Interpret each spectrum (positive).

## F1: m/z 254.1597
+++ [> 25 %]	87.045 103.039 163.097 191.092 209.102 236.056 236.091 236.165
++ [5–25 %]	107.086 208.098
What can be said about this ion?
C10H24NO6+; most likely C10H20O6 as [M+NH4]+. No structure assigned. tR 100 s.
Peaks: 209.102 C8H17O6+; 191.092 C8H15O5+; 163.097 C7H15O4+; 107.086 C8H11+; 103.039 C4H7O3+; 87.045 C4H7O2+

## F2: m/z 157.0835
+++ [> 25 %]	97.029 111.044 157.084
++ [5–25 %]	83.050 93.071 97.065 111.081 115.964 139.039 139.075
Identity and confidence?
Low-mass fragments fit 111.044 C6H7O2+, 97.029 C5H5O2+, 83.050 C5H7O+. No formula scored well. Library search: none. tR 102 s.

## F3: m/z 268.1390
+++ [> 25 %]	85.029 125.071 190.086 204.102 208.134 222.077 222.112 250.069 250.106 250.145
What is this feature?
Tentative composition C10H22NO7+. The call may need more than this one scan. tR 103 s.

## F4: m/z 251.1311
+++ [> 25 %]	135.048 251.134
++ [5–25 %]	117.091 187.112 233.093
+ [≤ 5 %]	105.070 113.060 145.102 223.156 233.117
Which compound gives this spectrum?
Low-mass fragments fit 145.102 C11H13+, 117.091 C6H13O2+, 105.070 C8H9+. Ranked ion formulas (unconfirmed): C11H23O4S+ (score 0.22, explains 50%). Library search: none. tR 106 s.

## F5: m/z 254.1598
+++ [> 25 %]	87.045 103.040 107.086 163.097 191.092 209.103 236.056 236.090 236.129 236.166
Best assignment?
C10H24NO6+; most likely C10H20O6 as [M+NH4]+. No structure assigned. tR 106 s.
Peaks: 209.103 C8H17O6+; 191.092 C8H15O5+; 163.097 C7H15O4+; 107.086 C8H11+; 103.040 C4H7O3+; 87.045 C4H7O2+

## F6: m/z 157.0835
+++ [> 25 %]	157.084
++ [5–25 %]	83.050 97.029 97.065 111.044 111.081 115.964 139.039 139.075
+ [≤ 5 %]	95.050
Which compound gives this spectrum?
Low-mass fragments fit 111.044 C6H7O2+, 97.029 C5H5O2+, 83.050 C5H7O+. No formula scored well. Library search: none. tR 108 s.

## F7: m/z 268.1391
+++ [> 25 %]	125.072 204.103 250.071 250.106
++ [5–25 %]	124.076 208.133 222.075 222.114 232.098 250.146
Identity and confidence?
Tentative composition C10H22NO7+. The call may need more than this one scan. tR 110 s.

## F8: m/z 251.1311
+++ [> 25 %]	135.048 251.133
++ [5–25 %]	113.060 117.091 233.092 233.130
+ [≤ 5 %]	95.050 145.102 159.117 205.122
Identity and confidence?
Low-mass fragments fit 159.117 C12H15+, 145.102 C11H13+, 117.091 C6H13O2+. Ranked ion formulas (unconfirmed): C11H23O4S+ (score 0.31, explains 53%). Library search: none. tR 111 s.

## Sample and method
Source given for the study: environmental samples
Instrument: Q Exactive
Preparation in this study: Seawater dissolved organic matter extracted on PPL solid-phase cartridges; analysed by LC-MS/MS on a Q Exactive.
Extract: PPL solid phase extraction
Setting: coastal survey (SMART)
Material: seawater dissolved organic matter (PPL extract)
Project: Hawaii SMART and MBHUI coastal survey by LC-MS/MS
